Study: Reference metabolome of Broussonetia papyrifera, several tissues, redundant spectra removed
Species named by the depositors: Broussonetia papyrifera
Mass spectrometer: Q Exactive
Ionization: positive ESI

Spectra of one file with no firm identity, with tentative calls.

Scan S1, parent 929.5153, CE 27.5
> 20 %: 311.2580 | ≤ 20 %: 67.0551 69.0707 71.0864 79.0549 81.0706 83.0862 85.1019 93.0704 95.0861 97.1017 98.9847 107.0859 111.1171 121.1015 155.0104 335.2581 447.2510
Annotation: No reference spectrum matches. No formula scored well. Low-mass fragments fit 97.1017 C7H13+, 83.0862 C6H11+, 81.0706 C6H9+.

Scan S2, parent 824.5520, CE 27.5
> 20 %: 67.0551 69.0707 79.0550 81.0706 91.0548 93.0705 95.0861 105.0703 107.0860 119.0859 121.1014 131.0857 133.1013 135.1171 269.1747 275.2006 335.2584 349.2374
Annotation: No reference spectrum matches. No formula scored well. Low-mass fragments fit 135.1171 C10H15+, 133.1013 C10H13+, 131.0857 C10H11+, 121.1014 C9H13+, 119.0859 C9H11+, 107.0860 C8H11+, 105.0703 C8H9+, 95.0861 C7H11+, 93.0705 C7H9+, 91.0548 C7H7+, 81.0706 C6H9+, 79.0550 C6H7+. Possible markers: 91.0548 (benzyl or tropylium).

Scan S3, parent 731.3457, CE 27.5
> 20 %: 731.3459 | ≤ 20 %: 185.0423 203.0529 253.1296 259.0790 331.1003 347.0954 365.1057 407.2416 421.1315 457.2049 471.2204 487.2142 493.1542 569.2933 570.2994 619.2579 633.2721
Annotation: Likely formula C33H56O16 ([M+Na]+, ion C33H56NaO16+).
Annotated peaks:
m/z 731.3459 C33H56NaO16+ (precursor)
m/z 619.2579 C26H44NaO15+ loss of C7H12O
m/z 569.2933 C27H46NaO11+ loss of C6H10O5
m/z 471.2204 C21H36NaO10+
m/z 457.2049 C20H34NaO10+
m/z 407.2416 C21H36NaO6+
m/z 365.1057 C12H22NaO11+
m/z 347.0954 C12H20NaO10+
m/z 259.0790 C9H16NaO7+
m/z 203.0529 C6H12NaO6+
m/z 185.0423 C6H10NaO5+

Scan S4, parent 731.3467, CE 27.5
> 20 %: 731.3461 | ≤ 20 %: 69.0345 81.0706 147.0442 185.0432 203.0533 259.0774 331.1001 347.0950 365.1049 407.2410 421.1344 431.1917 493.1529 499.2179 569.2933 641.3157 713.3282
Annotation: Tentative composition C33H56NaO16+.
Annotated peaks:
m/z 731.3461 C33H56NaO16+ (precursor)
m/z 641.3157 C30H50NaO13+ loss of C3H6O3
m/z 569.2933 C27H46NaO11+ loss of C6H10O5
m/z 493.1529 C18H30NaO14+
m/z 431.1917 C20H31O10+
m/z 421.1344 C17H25O12+
m/z 407.2410 C21H36NaO6+
m/z 347.0950 C12H20NaO10+
m/z 331.1001 C12H20NaO9+
m/z 203.0533 C6H12NaO6+
m/z 185.0432 C6H10NaO5+
m/z 147.0442 C9H7O2+
m/z 81.0706 C6H9+
m/z 69.0345 C4H5O+

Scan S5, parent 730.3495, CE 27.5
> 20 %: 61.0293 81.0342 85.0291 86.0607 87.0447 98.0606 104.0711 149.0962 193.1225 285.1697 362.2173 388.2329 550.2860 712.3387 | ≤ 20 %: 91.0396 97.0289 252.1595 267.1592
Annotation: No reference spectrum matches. No formula scored well. Low-mass fragments fit 149.0962 C10H13O+, 104.0711 C4H10NO2+, 98.0606 C5H8NO+, 97.0289 C5H5O2+, 91.0396 C3H7O3+, 87.0447 C4H7O2+, 86.0607 C4H8NO+, 85.0291 C4H5O2+, 81.0342 C5H5O+.

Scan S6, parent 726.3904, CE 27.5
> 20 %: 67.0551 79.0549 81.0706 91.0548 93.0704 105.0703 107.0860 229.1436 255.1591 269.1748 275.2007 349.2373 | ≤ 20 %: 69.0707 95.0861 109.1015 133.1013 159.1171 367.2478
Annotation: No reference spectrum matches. Tentative formulas, best first: C33H60NO16+ 0.65. If right, neutral C33H56O16, [M+NH4]+. Under C33H60NO16+: main product ions: 349.2373 C21H33O4+, 275.2007 C18H27O2+, 269.1748 C15H25O4+, 255.1591 C14H23O4+, 229.1436 C12H21O4+, 159.1171 C12H15+, 133.1013 C10H13+, 109.1015 C8H13+, 107.0860 C8H11+, 105.0703 C8H9+, 95.0861 C7H11+, 93.0704 C7H9+, 91.0548 C7H7+, 81.0706 C6H9+, 79.0549 C6H7+, 69.0707 C5H9+, 67.0551 C5H7+.

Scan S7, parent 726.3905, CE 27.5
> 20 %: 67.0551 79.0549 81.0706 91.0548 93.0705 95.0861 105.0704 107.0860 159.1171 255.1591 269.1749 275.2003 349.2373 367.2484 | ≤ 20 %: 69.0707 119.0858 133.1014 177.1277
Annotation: Tentative composition C33H60NO16+.
Annotated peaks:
m/z 367.2484 C21H35O5+
m/z 349.2373 C21H33O4+
m/z 269.1749 C15H25O4+
m/z 255.1591 C14H23O4+
m/z 177.1277 C12H17O+
m/z 159.1171 C12H15+
m/z 133.1014 C10H13+
m/z 119.0858 C9H11+
m/z 107.0860 C8H11+
m/z 105.0704 C8H9+
m/z 95.0861 C7H11+
m/z 93.0705 C7H9+
m/z 91.0548 C7H7+
m/z 81.0706 C6H9+
m/z 79.0549 C6H7+
m/z 69.0707 C5H9+
m/z 67.0551 C5H7+

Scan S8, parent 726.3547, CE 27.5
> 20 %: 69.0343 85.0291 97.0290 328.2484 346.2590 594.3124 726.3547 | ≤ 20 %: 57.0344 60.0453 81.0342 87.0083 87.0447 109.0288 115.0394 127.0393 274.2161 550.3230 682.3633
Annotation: Likely formula C32H55NO17 ([M+H]+, ion C32H56NO17+).
Annotated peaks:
m/z 726.3547 C32H56NO17+ (precursor)
m/z 594.3124 C27H48NO13+ loss of C5H8O4
m/z 550.3230 C26H48NO11+ loss of C6H8O6
m/z 346.2590 C18H36NO5+
m/z 328.2484 C18H34NO4+
m/z 127.0393 C6H7O3+
m/z 115.0394 C5H7O3+
m/z 109.0288 C6H5O2+
m/z 97.0290 C5H5O2+
m/z 87.0447 C4H7O2+
m/z 87.0083 C3H3O3+
m/z 85.0291 C4H5O2+
m/z 81.0342 C5H5O+
m/z 69.0343 C4H5O+
m/z 60.0453 C2H6NO+
m/z 57.0344 C3H5O+

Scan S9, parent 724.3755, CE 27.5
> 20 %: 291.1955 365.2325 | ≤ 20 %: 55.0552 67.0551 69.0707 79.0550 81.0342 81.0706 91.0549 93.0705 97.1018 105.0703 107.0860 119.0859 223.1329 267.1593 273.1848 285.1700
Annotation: Likely formula C33H54O16 ([M+NH4]+, ion C33H58NO16+).
Annotated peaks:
m/z 365.2325 C21H33O5+
m/z 291.1955 C18H27O3+
m/z 285.1700 C15H25O5+
m/z 273.1848 C18H25O2+
m/z 267.1593 C15H23O4+
m/z 223.1329 C13H19O3+
m/z 119.0859 C9H11+
m/z 107.0860 C8H11+
m/z 105.0703 C8H9+
m/z 97.1018 C7H13+
m/z 93.0705 C7H9+
m/z 91.0549 C7H7+
m/z 81.0706 C6H9+
m/z 81.0342 C5H5O+
m/z 79.0550 C6H7+
m/z 69.0707 C5H9+
m/z 67.0551 C5H7+
m/z 55.0552 C4H7+

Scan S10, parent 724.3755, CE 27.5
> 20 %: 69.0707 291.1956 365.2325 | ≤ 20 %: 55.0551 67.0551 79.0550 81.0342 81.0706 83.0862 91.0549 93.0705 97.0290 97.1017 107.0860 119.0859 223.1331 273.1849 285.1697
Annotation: Likely formula C33H54O16 ([M+NH4]+, ion C33H58NO16+).
Annotated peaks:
m/z 365.2325 C21H33O5+
m/z 291.1956 C18H27O3+
m/z 285.1697 C15H25O5+
m/z 273.1849 C18H25O2+
m/z 223.1331 C13H19O3+
m/z 119.0859 C9H11+
m/z 107.0860 C8H11+
m/z 97.1017 C7H13+
m/z 97.0290 C5H5O2+
m/z 93.0705 C7H9+
m/z 91.0549 C7H7+
m/z 83.0862 C6H11+
m/z 81.0706 C6H9+
m/z 81.0342 C5H5O+
m/z 79.0550 C6H7+
m/z 69.0707 C5H9+
m/z 67.0551 C5H7+
m/z 55.0551 C4H7+

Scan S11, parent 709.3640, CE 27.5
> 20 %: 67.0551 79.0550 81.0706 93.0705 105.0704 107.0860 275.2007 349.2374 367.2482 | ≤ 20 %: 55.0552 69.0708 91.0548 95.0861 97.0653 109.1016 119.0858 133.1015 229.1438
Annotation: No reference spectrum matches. No formula scored well. Low-mass fragments fit 133.1015 C10H13+, 119.0858 C9H11+, 109.1016 C8H13+, 107.0860 C8H11+, 105.0704 C8H9+, 97.0653 C6H9O+, 95.0861 C7H11+, 93.0705 C7H9+, 91.0548 C7H7+, 81.0706 C6H9+, 79.0550 C6H7+. Possible markers: 91.0548 (benzyl or tropylium).

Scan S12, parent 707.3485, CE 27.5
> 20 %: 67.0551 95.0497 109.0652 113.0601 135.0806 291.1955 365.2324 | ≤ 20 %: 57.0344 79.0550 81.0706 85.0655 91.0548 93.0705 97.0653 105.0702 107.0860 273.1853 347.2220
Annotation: Likely formula C33H54O16 ([M+H]+, ion C33H55O16+).
Annotated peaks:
m/z 365.2324 C21H33O5+
m/z 347.2220 C21H31O4+
m/z 291.1955 C18H27O3+
m/z 273.1853 C18H25O2+
m/z 135.0806 C9H11O+
m/z 113.0601 C6H9O2+
m/z 109.0652 C7H9O+
m/z 107.0860 C8H11+
m/z 105.0702 C8H9+
m/z 97.0653 C6H9O+
m/z 95.0497 C6H7O+
m/z 93.0705 C7H9+
m/z 91.0548 C7H7+
m/z 85.0655 C5H9O+
m/z 81.0706 C6H9+
m/z 79.0550 C6H7+
m/z 67.0551 C5H7+
m/z 57.0344 C3H5O+

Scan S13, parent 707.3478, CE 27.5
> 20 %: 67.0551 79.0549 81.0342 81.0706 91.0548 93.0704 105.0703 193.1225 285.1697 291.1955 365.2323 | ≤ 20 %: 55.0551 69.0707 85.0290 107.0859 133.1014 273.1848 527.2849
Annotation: Tentative composition C33H55O16+.
Annotated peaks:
m/z 365.2323 C21H33O5+
m/z 291.1955 C18H27O3+
m/z 285.1697 C15H25O5+
m/z 273.1848 C18H25O2+
m/z 193.1225 C12H17O2+
m/z 133.1014 C10H13+
m/z 107.0859 C8H11+
m/z 105.0703 C8H9+
m/z 93.0704 C7H9+
m/z 91.0548 C7H7+
m/z 85.0290 C4H5O2+
m/z 81.0706 C6H9+
m/z 81.0342 C5H5O+
m/z 79.0549 C6H7+
m/z 69.0707 C5H9+
m/z 67.0551 C5H7+
m/z 55.0551 C4H7+

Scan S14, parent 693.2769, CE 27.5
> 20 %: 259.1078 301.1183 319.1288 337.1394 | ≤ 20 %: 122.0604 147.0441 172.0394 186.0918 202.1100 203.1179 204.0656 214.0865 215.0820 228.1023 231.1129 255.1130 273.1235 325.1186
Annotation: Tentative composition C35H41N4O11+.
Annotated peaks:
m/z 337.1394 C16H21N2O6+
m/z 301.1183 C16H17N2O4+
m/z 273.1235 C15H17N2O3+
m/z 259.1078 C14H15N2O3+
m/z 255.1130 C15H15N2O2+
m/z 231.1129 C13H15N2O2+
m/z 228.1023 C14H14NO2+
m/z 215.0820 C12H11N2O2+
m/z 214.0865 C13H12NO2+
m/z 204.0656 C11H10NO3+
m/z 203.1179 C12H15N2O+
m/z 186.0918 C12H12NO+
m/z 172.0394 C10H6NO2+

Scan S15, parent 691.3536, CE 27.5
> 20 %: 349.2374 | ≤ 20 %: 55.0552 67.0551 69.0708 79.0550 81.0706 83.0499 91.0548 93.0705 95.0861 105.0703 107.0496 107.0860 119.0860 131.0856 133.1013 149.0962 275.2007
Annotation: Tentative composition C33H55O15+.
Annotated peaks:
m/z 349.2374 C21H33O4+
m/z 275.2007 C18H27O2+
m/z 149.0962 C10H13O+
m/z 133.1013 C10H13+
m/z 131.0856 C10H11+
m/z 119.0860 C9H11+
m/z 107.0860 C8H11+
m/z 107.0496 C7H7O+
m/z 105.0703 C8H9+
m/z 95.0861 C7H11+
m/z 93.0705 C7H9+
m/z 91.0548 C7H7+
m/z 83.0499 C5H7O+
m/z 81.0706 C6H9+
m/z 79.0550 C6H7+
m/z 69.0708 C5H9+
m/z 67.0551 C5H7+
m/z 55.0552 C4H7+

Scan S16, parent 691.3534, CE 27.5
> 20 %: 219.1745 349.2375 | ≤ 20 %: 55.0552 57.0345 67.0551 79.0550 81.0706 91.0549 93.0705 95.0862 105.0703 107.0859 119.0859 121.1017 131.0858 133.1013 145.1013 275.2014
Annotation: Tentative composition C33H55O15+.
Annotated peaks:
m/z 349.2375 C21H33O4+
m/z 275.2014 C18H27O2+
m/z 219.1745 C15H23O+
m/z 145.1013 C11H13+
m/z 133.1013 C10H13+
m/z 131.0858 C10H11+
m/z 121.1017 C9H13+
m/z 119.0859 C9H11+
m/z 107.0859 C8H11+
m/z 105.0703 C8H9+
m/z 95.0862 C7H11+
m/z 93.0705 C7H9+
m/z 91.0549 C7H7+
m/z 81.0706 C6H9+
m/z 79.0550 C6H7+
m/z 67.0551 C5H7+
m/z 57.0345 C3H5O+
m/z 55.0552 C4H7+

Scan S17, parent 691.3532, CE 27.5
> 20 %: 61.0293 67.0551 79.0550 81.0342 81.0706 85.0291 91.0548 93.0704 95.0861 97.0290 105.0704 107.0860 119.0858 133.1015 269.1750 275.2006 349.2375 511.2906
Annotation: Likely formula C33H54O15 ([M+H]+, ion C33H55O15+).
Annotated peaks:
m/z 511.2906 C27H43O9+ loss of C6H12O6
m/z 349.2375 C21H33O4+
m/z 275.2006 C18H27O2+
m/z 269.1750 C15H25O4+
m/z 133.1015 C10H13+
m/z 119.0858 C9H11+
m/z 107.0860 C8H11+
m/z 105.0704 C8H9+
m/z 97.0290 C5H5O2+
m/z 95.0861 C7H11+
m/z 93.0704 C7H9+
m/z 91.0548 C7H7+
m/z 85.0291 C4H5O2+
m/z 81.0706 C6H9+
m/z 81.0342 C5H5O+
m/z 79.0550 C6H7+
m/z 67.0551 C5H7+
m/z 61.0293 C2H5O2+

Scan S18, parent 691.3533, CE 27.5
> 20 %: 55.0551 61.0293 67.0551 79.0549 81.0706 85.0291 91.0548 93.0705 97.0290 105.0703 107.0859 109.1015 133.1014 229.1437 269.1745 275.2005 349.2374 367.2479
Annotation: Likely formula C33H54O15 ([M+H]+, ion C33H55O15+).
Annotated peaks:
m/z 349.2374 C21H33O4+
m/z 275.2005 C18H27O2+
m/z 229.1437 C12H21O4+
m/z 133.1014 C10H13+
m/z 109.1015 C8H13+
m/z 107.0859 C8H11+
m/z 105.0703 C8H9+
m/z 97.0290 C5H5O2+
m/z 93.0705 C7H9+
m/z 91.0548 C7H7+
m/z 85.0291 C4H5O2+
m/z 81.0706 C6H9+
m/z 79.0549 C6H7+
m/z 67.0551 C5H7+
m/z 61.0293 C2H5O2+
m/z 55.0551 C4H7+

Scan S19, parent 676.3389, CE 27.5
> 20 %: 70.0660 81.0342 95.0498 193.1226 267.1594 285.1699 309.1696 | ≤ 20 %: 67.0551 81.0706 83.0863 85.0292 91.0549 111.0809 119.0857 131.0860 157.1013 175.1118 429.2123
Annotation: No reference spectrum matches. Tentative formulas, best first: C28H54NO17+ 0.89. Under C28H54NO17+: assigned ions: 309.1696 C17H25O5+, 285.1699 C15H25O5+, 267.1594 C15H23O4+, 193.1226 C12H17O2+, 175.1118 C12H15O+, 157.1013 C12H13+, 131.0860 C10H11+, 119.0857 C9H11+, 111.0809 C7H11O+, 95.0498 C6H7O+, 91.0549 C7H7+, 85.0292 C4H5O2+, 83.0863 C6H11+, 81.0706 C6H9+, 81.0342 C5H5O+, 67.0551 C5H7+.

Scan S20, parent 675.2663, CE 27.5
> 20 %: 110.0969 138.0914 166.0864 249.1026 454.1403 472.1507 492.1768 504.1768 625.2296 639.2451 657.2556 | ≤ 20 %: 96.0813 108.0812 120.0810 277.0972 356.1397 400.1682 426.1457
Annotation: Likely formula C35H38N4O10 ([M+H]+, ion C35H39N4O10+). Likely class: Tetrapyrroles and derivatives.
Annotated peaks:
m/z 657.2556 C35H37N4O9+ loss of H2O
m/z 639.2451 C35H35N4O8+ loss of 2 H2O
m/z 625.2296 C34H33N4O8+ loss of CH6O2
m/z 504.1768 C27H26N3O7+ loss of C8H13NO3
m/z 492.1768 C26H26N3O7+ loss of C9H13NO3
m/z 472.1507 C26H22N3O6+
m/z 454.1403 C26H20N3O5+
m/z 426.1457 C25H20N3O4+
m/z 356.1397 C22H18N3O2+
m/z 277.0972 C17H13N2O2+
m/z 249.1026 C16H13N2O+
m/z 166.0864 C9H12NO2+
m/z 138.0914 C8H12NO+
m/z 120.0810 C8H10N+
m/z 110.0969 C7H12N+
m/z 108.0812 C7H10N+
m/z 96.0813 C6H10N+

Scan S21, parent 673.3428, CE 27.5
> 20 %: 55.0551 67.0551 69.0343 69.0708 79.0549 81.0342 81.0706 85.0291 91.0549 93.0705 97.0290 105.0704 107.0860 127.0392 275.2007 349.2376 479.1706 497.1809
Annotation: Tentative composition C33H53O14+.
Annotated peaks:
m/z 349.2376 C21H33O4+
m/z 275.2007 C18H27O2+
m/z 127.0392 C6H7O3+
m/z 107.0860 C8H11+
m/z 105.0704 C8H9+
m/z 97.0290 C5H5O2+
m/z 93.0705 C7H9+
m/z 91.0549 C7H7+
m/z 85.0291 C4H5O2+
m/z 81.0706 C6H9+
m/z 81.0342 C5H5O+
m/z 79.0549 C6H7+
m/z 69.0708 C5H9+
m/z 69.0343 C4H5O+
m/z 67.0551 C5H7+
m/z 55.0551 C4H7+

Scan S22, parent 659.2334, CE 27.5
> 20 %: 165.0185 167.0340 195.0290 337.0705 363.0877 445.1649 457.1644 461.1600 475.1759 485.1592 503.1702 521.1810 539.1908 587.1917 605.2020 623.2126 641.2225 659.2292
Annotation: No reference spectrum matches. No formula scored well. Precursor loses 2 H2O to 623.2126, 3 H2O to 605.2020.

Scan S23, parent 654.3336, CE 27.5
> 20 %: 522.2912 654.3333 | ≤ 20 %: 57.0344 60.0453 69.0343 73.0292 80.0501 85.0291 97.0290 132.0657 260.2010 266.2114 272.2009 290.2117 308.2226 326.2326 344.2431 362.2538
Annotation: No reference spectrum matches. No formula scored well. Low-mass fragments fit 132.0657 C5H10NO3+, 97.0290 C5H5O2+, 85.0291 C4H5O2+, 80.0501 C5H6N+.

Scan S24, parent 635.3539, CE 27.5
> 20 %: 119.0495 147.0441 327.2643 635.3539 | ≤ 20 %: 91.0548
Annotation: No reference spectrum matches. Tentative formulas, best first: C33H51N2O10+ 0.52. Under C33H51N2O10+: main product ions: 327.2643 C18H35N2O3+, 147.0441 C9H7O2+, 119.0495 C8H7O+, 91.0548 C7H7+.

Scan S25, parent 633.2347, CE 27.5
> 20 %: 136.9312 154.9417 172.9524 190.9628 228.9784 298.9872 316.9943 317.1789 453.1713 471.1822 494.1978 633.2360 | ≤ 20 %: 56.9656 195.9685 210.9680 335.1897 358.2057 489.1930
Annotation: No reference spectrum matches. No formula scored well. Precursor loses C6H10O5 to 471.1822, C6H12O6 to 453.1713.
